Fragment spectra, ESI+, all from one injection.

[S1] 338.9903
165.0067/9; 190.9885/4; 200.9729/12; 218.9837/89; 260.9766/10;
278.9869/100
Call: Likely inorganic or metal-containing ion. (p = 0.80). It comes off at 0.4 min.

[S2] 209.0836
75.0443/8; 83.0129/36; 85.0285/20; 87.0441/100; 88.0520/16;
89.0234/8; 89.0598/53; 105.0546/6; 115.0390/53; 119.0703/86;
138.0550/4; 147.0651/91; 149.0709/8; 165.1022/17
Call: Low-mass fragments fit 147.0651 C6H11O4+, 119.0703 C5H11O3+, 105.0546 C4H9O3+, 89.0598 C4H9O2+, 89.0234 C3H5O3+, 87.0441 C4H7O2+, 75.0443 C3H7O2+. Often a marker: 89.0598 (polyethylene glycol unit); isomers are possible. Ranked ion formulas (unconfirmed): C8H17O4S+ 0.42. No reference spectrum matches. It comes off at 0.4 min.

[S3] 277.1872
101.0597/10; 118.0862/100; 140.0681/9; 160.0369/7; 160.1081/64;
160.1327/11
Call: Ranked ion formulas (unconfirmed): C11H25N4O4+ 0.55. If right, neutral C11H24N4O4, [M+H]+. Assuming C11H25N4O4+: peaks explained: 160.1327 C8H18NO2+, 160.1081 C6H14N3O2+, 118.0862 C5H12NO2+, 101.0597 C5H9O2+. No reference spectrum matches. It comes off at 0.4 min.

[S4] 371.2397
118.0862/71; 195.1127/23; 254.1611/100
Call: Low-mass fragments fit 118.0862 C5H12NO2+. No confident formula. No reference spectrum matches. It comes off at 0.4 min.

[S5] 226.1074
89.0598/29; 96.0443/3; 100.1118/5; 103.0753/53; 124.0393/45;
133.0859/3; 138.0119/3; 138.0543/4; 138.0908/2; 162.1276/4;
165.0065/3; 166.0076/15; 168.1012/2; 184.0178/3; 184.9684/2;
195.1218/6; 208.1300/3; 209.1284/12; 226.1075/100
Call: Best ion formula, uncertain: C11H16NO4+. (p = 0.73). It comes off at 0.4 min.
Peak assignments: m/z 89.0598 C4H9O2+ loss of C7H7NO2 | m/z 96.0443 C5H6NO+ loss of C6H10O3 | m/z 103.0753 C5H11O2+ loss of C6H5NO2 | m/z 124.0393 C6H6NO2+ loss of C5H10O2 | m/z 133.0859 C6H13O3+ loss of C5H3NO | m/z 138.0543 C7H8NO2+ loss of C4H8O2 | m/z 138.0908 C8H12NO+ loss of C3H4O3 | m/z 168.1012 C9H14NO2+ loss of C2H2O2 | m/z 226.1075 C11H16NO4+ (precursor)

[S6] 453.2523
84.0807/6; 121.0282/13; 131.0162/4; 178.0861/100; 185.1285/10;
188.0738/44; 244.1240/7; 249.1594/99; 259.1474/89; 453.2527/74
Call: Likely formula C22H36N4O4S ([M+H]+, ion C22H37N4O4S+). (p = 0.80). It comes off at 0.5 min.
Peak assignments: m/z 84.0807 C5H10N+ | m/z 121.0282 C7H5O2+ | m/z 131.0162 C5H7O2S+ | m/z 178.0861 C10H12NO2+ | m/z 185.1285 C9H17N2O2+ | m/z 188.0738 C8H14NO2S+ | m/z 249.1594 C14H21N2O2+ | m/z 453.2527 C22H37N4O4S+ (precursor)

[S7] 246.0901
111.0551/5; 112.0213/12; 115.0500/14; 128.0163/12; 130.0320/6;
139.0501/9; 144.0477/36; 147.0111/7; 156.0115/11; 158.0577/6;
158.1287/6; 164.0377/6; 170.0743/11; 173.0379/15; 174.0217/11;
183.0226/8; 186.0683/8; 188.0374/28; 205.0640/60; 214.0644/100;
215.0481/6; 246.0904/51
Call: Best ion formula, uncertain: C9H16N3O3S+. (p = 0.69). It comes off at 0.5 min.
Peak assignments: m/z 111.0551 C5H7N2O+ loss of C4H9NO2S | m/z 112.0213 C5H6NS+ loss of C4H10N2O3 | m/z 115.0500 C4H7N2O2+ loss of C5H9NOS | m/z 128.0163 C5H6NOS+ loss of C4H10N2O2 | m/z 130.0320 C5H8NOS+ loss of C4H8N2O2 | m/z 139.0501 C6H7N2O2+ loss of C3H9NOS | m/z 144.0477 C6H10NOS+ loss of C3H6N2O2 | m/z 147.0111 C5H7O3S+ loss of C4H9N3 | m/z 156.0115 C6H6NO2S+ loss of C3H10N2O | m/z 158.1287 C7H16N3O+ loss of C2O2S | m/z 164.0377 C5H10NO3S+ loss of C4H6N2 | m/z 170.0743 C7H12N3S+ loss of C2H4O3 | m/z 173.0379 C6H9N2O2S+ loss of C3H7NO | m/z 174.0217 C6H8NO3S+ loss of C3H8N2 | m/z 183.0226 C7H7N2O2S+ loss of C2H9NO | m/z 188.0374 C7H10NO3S+ loss of C2H6N2 | m/z 205.0640 C7H13N2O3S+ loss of C2H3N | m/z 214.0644 C8H12N3O2S+ loss of CH4O | m/z 215.0481 C8H11N2O3S+ loss of CH5N | m/z 246.0904 C9H16N3O3S+ (precursor)

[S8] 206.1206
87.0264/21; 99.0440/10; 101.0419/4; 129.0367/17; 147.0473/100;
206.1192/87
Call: Losses from the precursor: C3H9N to 147.0473. Ranked ion formulas (unconfirmed): C9H20NO2S+ 0.86. If right, neutral C9H19NO2S, [M+H]+. Assuming C9H20NO2S+: fragment formulas: 147.0473 C6H11O2S+, 129.0367 C6H9OS+, 101.0419 C5H9S+, 99.0440 C5H7O2+, 87.0264 C4H7S+. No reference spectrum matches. It comes off at 0.5 min.

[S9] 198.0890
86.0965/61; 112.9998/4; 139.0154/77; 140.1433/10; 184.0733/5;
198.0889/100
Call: Composition C6H17NO4P+; not identified further. (p = 1.00). It comes off at 0.5 min.
Peak assignments: m/z 86.0965 C5H12N+ loss of CH5O4P | m/z 112.9998 CH6O4P+ loss of C5H11N | m/z 139.0154 C3H8O4P+ loss of C3H9N | m/z 184.0733 C5H15NO4P+ loss of CH2 | m/z 198.0889 C6H17NO4P+ (precursor)
Structure candidates for C6H16NO4P [M+H]+, most likely first: 30% 2-[hydroxy(methoxy)phosphoryl]oxyethyl-trimethylazanium, COP(=O)([O-])OCC[N+](C)(C)C | 70% something else

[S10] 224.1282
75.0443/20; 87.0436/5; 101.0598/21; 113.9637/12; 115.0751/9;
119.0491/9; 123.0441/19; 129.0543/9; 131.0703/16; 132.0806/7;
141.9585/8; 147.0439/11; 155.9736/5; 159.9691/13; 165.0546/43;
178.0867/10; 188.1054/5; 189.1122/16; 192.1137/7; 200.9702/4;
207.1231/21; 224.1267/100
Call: Best ion formula, uncertain: C12H18NO3+. (p = 0.81). It comes off at 0.5 min.
Peak assignments: m/z 75.0443 C3H7O2+ loss of C9H11NO | m/z 87.0436 C4H7O2+ loss of C8H11NO | m/z 101.0598 C5H9O2+ loss of C7H9NO | m/z 115.0751 C6H11O2+ loss of C6H7NO | m/z 119.0491 C8H7O+ loss of C4H11NO2 | m/z 123.0441 C7H7O2+ loss of C5H11NO | m/z 129.0543 C6H9O3+ loss of C6H9N | m/z 131.0703 C6H11O3+ loss of C6H7N | m/z 132.0806 C9H10N+ loss of C3H8O3 | m/z 147.0439 C9H7O2+ loss of C3H11NO | m/z 165.0546 C9H9O3+ loss of C3H9N | m/z 178.0867 C10H12NO2+ loss of C2H6O | m/z 224.1267 C12H18NO3+ (precursor)

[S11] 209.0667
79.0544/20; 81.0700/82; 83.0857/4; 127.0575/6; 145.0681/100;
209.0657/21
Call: Best ion formula, uncertain: C8H17O2S2+. (p = 0.59). It comes off at 0.5 min.
Peak assignments: m/z 79.0544 C6H7+ loss of C2H10O2S2 | m/z 81.0700 C6H9+ loss of C2H8O2S2 | m/z 83.0857 C6H11+ loss of C2H6O2S2 | m/z 127.0575 C7H11S+ loss of CH6O2S | m/z 145.0681 C7H13OS+ loss of CH4OS | m/z 209.0657 C8H17O2S2+ (precursor)

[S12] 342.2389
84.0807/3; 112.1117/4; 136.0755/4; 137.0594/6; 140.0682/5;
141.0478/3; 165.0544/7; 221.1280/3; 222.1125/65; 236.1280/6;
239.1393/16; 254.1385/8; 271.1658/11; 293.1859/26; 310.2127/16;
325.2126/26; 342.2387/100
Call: Best ion formula, uncertain: C17H32N3O4+. (p = 0.59). It comes off at 0.6 min.
Peak assignments: m/z 84.0807 C5H10N+ | m/z 112.1117 C7H14N+ | m/z 136.0755 C8H10NO+ | m/z 137.0594 C8H9O2+ | m/z 165.0544 C9H9O3+ loss of C8H23N3O | m/z 239.1393 C12H19N2O3+ loss of C5H13NO | m/z 254.1385 C13H20NO4+ loss of C4H12N2 | m/z 271.1658 C13H23N2O4+ loss of C4H9N | m/z 293.1859 C16H25N2O3+ loss of CH7NO | m/z 310.2127 C16H28N3O3+ loss of CH4O | m/z 325.2126 C17H29N2O4+ loss of NH3 | m/z 342.2387 C17H32N3O4+ (precursor)

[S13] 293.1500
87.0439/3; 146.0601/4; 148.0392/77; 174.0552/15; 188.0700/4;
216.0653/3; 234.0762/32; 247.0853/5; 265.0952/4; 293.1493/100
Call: Best ion formula, uncertain: C15H21N2O4+. (p = 0.88). It comes off at 0.6 min.
Peak assignments: m/z 87.0439 C4H7O2+ | m/z 146.0601 C9H8NO+ loss of C6H13NO3 | m/z 148.0392 C8H6NO2+ loss of C7H15NO2 | m/z 174.0552 C10H8NO2+ loss of C5H13NO2 | m/z 188.0700 C11H10NO2+ loss of C4H11NO2 | m/z 216.0653 C12H10NO3+ loss of C3H11NO | m/z 234.0762 C12H12NO4+ loss of C3H9N | m/z 293.1493 C15H21N2O4+ (precursor)
Structure candidates, most likely first: 14% C[N+](C)(C)CC(O)CC(=O)Oc1ccc2c(c1)CC(=O)N2 as [M]+ (in silico) | 4% CCCNC(c1ccc2[nH]c(=O)oc2c1)C1COCCO1 as [M+H]+ | 82% something else

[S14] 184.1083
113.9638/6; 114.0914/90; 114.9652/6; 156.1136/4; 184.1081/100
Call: Likely formula C8H13N3O2 ([M+H]+, ion C8H14N3O2+). (p = 0.88). It comes off at 0.6 min.
Peak assignments: m/z 114.0914 C6H12NO+ loss of C2H2N2O | m/z 156.1136 C7H14N3O+ loss of CO | m/z 184.1081 C8H14N3O2+ (precursor)

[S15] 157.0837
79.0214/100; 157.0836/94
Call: Best ion formula, uncertain: C6H14NaO3+. It comes off at 0.7 min.

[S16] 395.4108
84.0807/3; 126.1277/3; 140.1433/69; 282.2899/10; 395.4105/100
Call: Likely HALS: 61260-55-7, CC1(C)CC(NCCCCCCNC2CC(C)(C)NC(C)(C)C2)CC(C)(C)N1 (C24H50N4, [M+H]+). (p = 0.73). It comes off at 0.7 min.
Peak assignments: m/z 84.0807 C5H10N+ tetrahydropyridinium (piperidine type) | m/z 126.1277 C8H16N+ | m/z 140.1433 C9H18N+ (*C1CC(C)(C)NC(C)(C)C1) | m/z 282.2899 C17H36N3+ loss of C7H15N | m/z 395.4105 C24H51N4+ (precursor)
Structure candidates for C24H50N4 [M+H]+, most likely first: 73% HALS: 61260-55-7, CC1(C)CC(NCCCCCCNC2CC(C)(C)NC(C)(C)C2)CC(C)(C)N1 | 5% CC1NC(C)(C)CC(NCCCCCCNC2CC(C)(C)NC(C)C2C)C1C | 22% something else

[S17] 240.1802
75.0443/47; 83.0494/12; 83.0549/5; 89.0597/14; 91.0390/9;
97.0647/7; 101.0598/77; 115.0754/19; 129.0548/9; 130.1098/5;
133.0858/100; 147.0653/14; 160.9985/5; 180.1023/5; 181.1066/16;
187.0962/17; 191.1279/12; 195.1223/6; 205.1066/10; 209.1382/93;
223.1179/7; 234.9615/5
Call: Losses from the precursor: CH5N to 209.1382, C3H9N to 181.1066. No confident formula. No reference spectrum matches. It comes off at 0.7 min.

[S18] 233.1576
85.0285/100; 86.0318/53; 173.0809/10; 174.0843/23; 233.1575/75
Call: Composition C11H22NO4+; not identified further. What was isolated is the M+1 isotope of that ion. (p = 0.98). It comes off at 0.7 min.

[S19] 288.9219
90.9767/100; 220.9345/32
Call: Likely inorganic or metal-containing ion. (p = 0.80). It comes off at 0.7 min.

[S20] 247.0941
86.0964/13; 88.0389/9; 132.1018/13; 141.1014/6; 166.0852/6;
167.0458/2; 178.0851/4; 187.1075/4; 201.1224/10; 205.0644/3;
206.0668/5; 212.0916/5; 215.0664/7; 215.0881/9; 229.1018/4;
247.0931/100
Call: Low-mass fragments fit 132.1018 C6H14NO2+, 88.0389 C3H6NO2+, 86.0964 C5H12N+. Often a marker: 86.0964 (leucine or isoleucine immonium); isomers are possible. No confident formula. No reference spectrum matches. It comes off at 0.7 min.

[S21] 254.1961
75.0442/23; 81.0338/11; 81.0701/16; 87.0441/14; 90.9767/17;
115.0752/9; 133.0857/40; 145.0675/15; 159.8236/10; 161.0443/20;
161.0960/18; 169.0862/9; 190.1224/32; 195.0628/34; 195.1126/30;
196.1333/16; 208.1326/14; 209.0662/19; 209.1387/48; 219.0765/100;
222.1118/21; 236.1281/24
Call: Losses from the precursor: C2H7N to 209.1387. No confident formula. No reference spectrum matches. It comes off at 0.7 min.

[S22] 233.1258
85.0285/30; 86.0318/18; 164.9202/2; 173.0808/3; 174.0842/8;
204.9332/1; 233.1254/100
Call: Low-mass fragments fit 173.0808 C8H13O4+, 85.0285 C4H5O2+. No confident formula. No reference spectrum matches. It comes off at 0.8 min.

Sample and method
Source: Tunicata
Mass spectrometer: 6545 Q-TOF LC/MS
Preparation in this study: Tunicate extracts, some SPE fractions, analysed on an Agilent 6545 Q-TOF LC/MS.
Study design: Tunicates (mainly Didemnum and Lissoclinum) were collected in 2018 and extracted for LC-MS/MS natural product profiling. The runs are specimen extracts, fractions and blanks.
Material: tunicate
Method: Agilent 6545 Q-TOF LC/MS
Data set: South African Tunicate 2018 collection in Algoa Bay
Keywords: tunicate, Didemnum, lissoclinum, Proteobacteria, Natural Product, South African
